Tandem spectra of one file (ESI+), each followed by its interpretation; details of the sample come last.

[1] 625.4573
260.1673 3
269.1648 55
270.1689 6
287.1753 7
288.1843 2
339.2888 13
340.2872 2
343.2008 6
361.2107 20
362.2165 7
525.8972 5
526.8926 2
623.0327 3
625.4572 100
Formula candidates: C38H61N2O5+ (score 0.61, explains 69%). The first would be C38H60N2O5 as [M+H]+. Assuming C38H61N2O5+: main product ions: 361.2107 C20H29N2O4+, 343.2008 C20H27N2O3+, 339.2888 C21H39O3+, 287.1753 C17H23N2O2+, 269.1648 C17H21N2O+. Elutes at 10.4 min.

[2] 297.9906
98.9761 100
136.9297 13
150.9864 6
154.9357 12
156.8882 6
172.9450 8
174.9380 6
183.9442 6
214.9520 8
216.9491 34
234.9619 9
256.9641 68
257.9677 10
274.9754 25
Reads as inorganic or metal-containing ion. Estimated probability 0.80. Elutes at 13.8 min.

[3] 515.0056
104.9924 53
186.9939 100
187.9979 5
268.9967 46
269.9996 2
Formula candidates: C18H15N2O12S2+ (score 0.33, explains 100%). Elutes at 12.7 min.

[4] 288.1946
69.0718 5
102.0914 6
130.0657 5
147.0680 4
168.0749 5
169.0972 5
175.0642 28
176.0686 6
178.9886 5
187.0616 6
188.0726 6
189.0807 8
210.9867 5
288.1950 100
Composition C18H26NO2+; not identified further. Elutes at 13.1 min.

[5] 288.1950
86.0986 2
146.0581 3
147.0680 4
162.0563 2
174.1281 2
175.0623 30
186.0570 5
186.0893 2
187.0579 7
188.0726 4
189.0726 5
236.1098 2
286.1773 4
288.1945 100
Composition C18H26NO2+; not identified further. A better scan would help confirm this. Estimated probability 0.96. Elutes at 11.2 min.
Peak formulas, by exact mass: 288.1945 precursor; 175.0623 C10H9NO2+•; 174.1281 C12H16N+; 147.0680 C9H9NO+•

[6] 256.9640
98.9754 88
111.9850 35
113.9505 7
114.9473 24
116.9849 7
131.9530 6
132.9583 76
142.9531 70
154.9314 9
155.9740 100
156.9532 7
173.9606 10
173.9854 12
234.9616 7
Reads as inorganic or metal-containing ion. Estimated probability 0.80. Elutes at 13.7 min.

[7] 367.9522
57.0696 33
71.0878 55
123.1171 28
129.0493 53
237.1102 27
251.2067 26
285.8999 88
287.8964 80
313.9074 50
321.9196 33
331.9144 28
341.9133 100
Reads as inorganic or metal-containing ion. A better scan would help confirm this. Estimated probability 0.58. Elutes at 12.3 min.

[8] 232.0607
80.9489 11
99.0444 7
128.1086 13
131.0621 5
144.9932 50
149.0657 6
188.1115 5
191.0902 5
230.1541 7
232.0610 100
[M+Na]+ of C7H15NO4S, probably 3[N-Morpholino]propane sulfonic acid, O=S(=O)(O)CCCN1CCOCC1. A better scan would help confirm this. Estimated probability 0.87. Elutes at 12.5 min.
Chance of each structure for C7H15NO4S [M+Na]+: 3[N-Morpholino]propane sulfonic acid, O=S(=O)(O)CCCN1CCOCC1: 87%; something else: 13%
Peak formulas, by exact mass: 232.0610 precursor; 144.9932 C3H6NaO3S+; 99.0444 C5H7O2+

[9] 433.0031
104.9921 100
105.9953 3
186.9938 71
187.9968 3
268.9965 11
Probably not a sample metabolite as such: salt cluster ion, C10H15O10Na6+. Estimated probability 0.87. Elutes at 12.7 min.

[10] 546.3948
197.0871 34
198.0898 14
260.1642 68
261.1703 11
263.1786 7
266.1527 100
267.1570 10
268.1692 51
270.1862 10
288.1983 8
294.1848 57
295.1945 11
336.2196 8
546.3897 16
No confident match or formula. Elutes at 10.5 min.

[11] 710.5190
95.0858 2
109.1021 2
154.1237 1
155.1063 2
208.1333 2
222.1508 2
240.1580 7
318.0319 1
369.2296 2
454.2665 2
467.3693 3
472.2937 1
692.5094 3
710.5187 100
Mass differences fit H2O to 692.5094. Small ions: 95.0858 C7H11+. Elutes at 10.6 min.

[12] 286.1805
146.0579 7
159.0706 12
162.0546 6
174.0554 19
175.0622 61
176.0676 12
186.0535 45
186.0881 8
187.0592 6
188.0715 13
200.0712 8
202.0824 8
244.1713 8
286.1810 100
Composition C18H24NO2+; not identified further. A better scan would help confirm this. Elutes at 11.1 min.

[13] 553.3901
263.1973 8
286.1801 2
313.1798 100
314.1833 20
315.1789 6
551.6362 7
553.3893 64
Ion C30H58NaO5S+, likely [M+Na]+ of C30H58O5S; structure open. Estimated probability 0.71. Elutes at 10.7 min.
Chance of each structure for C30H58O5S [M+Na]+: Didodecyl 3,3'-sulphinylbispropionate, CCCCCCCCCCCCOC(=O)CC[S+]([O-])CCC(=O)OCCCCCCCCCCCC: 37%; something else: 63%
Peak formulas, by exact mass: 553.3893 precursor; 313.1798 C15H30NaO3S+; 263.1973 C15H28NaO2+

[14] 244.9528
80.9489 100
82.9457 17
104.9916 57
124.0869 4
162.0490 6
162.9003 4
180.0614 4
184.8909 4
Reads as inorganic or metal-containing ion. Estimated probability 0.80. Elutes at 12.7 min.

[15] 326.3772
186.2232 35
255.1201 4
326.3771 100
Composition C22H48N+; not identified further. A better scan would help confirm this. Elutes at 12.0 min.

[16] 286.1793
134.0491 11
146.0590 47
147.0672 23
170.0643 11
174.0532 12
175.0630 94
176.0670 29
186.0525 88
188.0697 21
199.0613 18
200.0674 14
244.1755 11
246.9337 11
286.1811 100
Composition C18H24NO2+; not identified further. A better scan would help confirm this. Elutes at 12.9 min.

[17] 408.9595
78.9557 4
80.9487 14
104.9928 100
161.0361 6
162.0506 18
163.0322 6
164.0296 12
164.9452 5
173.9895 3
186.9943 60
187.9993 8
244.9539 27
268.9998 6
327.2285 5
Probably not a sample metabolite as such: salt cluster ion, C8H12O8ClNa6+. Estimated probability 0.94. Elutes at 12.8 min.

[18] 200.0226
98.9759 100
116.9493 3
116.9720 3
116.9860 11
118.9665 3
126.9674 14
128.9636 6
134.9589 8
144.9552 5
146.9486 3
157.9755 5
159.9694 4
Reads as inorganic or metal-containing ion. Estimated probability 0.80. Elutes at 13.5 min.

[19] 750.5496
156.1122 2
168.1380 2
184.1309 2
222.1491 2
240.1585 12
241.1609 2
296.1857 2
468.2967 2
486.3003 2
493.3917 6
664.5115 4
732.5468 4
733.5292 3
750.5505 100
Small ions: 156.1122 C7H14N3O+. Elutes at 10.9 min.

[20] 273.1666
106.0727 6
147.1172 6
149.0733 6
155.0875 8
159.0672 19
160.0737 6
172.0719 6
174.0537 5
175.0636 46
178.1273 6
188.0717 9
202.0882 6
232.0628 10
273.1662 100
Small ions: 147.1172 C11H15+. Elutes at 10.3 min.

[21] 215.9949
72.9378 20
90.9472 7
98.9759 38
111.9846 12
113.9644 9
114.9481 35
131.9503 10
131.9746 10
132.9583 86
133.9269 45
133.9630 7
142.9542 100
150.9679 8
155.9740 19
Reads as inorganic or metal-containing ion. Estimated probability 0.80. Elutes at 13.8 min.

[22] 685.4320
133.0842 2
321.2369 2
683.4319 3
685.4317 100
Composition C42H63NaO4P+; not identified further. This ion alone may not settle the call. Elutes at 12.1 min.

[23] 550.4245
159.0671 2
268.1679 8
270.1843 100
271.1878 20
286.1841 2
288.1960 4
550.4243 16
Ion formula probably C36H56NO3+. Estimated probability 0.53. Elutes at 10.3 min.
Chance of each structure for C36H55NO3 [M+H]+: CCCCCC=CCC=CCCCCCCCC(=O)OCCCCCCCCCc1cc(=O)c2ccccc2[nH]1 (in silico): 11%; something else: 89%
Peak formulas, by exact mass: 550.4243 precursor; 288.1960 C18H26NO2+; 270.1843 C18H24NO+; 268.1679 C18H22NO+

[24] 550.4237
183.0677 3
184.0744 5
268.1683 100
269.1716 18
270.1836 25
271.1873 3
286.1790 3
Ion formula probably C36H56NO3+. Estimated probability 0.69. Elutes at 11.0 min.
Peak formulas, by exact mass: 270.1836 C18H24NO+; 268.1683 C18H22NO+

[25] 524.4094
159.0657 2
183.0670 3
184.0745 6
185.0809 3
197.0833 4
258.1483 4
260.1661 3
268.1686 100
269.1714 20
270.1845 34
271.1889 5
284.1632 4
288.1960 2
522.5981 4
Ion formula probably C34H54NO3+. Estimated probability 0.66. Elutes at 10.9 min.
Peak formulas, by exact mass: 284.1632 C18H22NO2+; 270.1845 C18H24NO+; 268.1686 C18H22NO+; 258.1483 C16H20NO2+; 184.0745 C12H10NO+

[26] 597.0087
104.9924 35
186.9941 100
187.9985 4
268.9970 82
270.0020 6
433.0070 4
Probably not a sample metabolite as such: salt cluster ion, C14H21O14Na8+. Estimated probability 0.85. Elutes at 12.7 min.

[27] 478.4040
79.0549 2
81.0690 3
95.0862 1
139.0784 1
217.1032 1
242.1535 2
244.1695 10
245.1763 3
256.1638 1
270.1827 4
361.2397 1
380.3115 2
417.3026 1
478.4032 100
Small ions: 95.0862 C7H11+, 81.0690 C6H9+, 79.0549 C6H7+. Elutes at 11.3 min.

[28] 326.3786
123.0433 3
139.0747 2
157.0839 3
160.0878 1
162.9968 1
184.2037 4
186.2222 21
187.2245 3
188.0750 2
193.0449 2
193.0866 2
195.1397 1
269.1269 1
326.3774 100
[M]+ of C22H48N; a weak lead is Didecyl-dimethylammonium, CCCCCCCCCC[N+](C)(C)CCCCCCCCCC or something close to it. Estimated probability 0.55. Elutes at 12.5 min.
Chance of each structure for C22H48N [M]+: Didecyl-dimethylammonium, CCCCCCCCCC[N+](C)(C)CCCCCCCCCC: 33%; something else: 67%
Peak formulas, by exact mass: 326.3774 precursor; 186.2222 C12H28N+

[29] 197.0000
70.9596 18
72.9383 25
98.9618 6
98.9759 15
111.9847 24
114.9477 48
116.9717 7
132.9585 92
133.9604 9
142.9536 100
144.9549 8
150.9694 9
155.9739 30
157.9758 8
Reads as inorganic or metal-containing ion. Estimated probability 0.80. Elutes at 13.7 min.

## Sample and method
Source: Pseudomonas aeruginosa
Mass spectrometer: impact
Study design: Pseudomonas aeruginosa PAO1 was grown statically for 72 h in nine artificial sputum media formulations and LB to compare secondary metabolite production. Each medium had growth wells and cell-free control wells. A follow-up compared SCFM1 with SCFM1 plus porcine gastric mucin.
This injection: porcine gastric mucin % w/v: 0.5; setting: static 24-well plate, 37 C; time: 72 h; medium: Romling artificial sputum medium; strain: PAO1
Study: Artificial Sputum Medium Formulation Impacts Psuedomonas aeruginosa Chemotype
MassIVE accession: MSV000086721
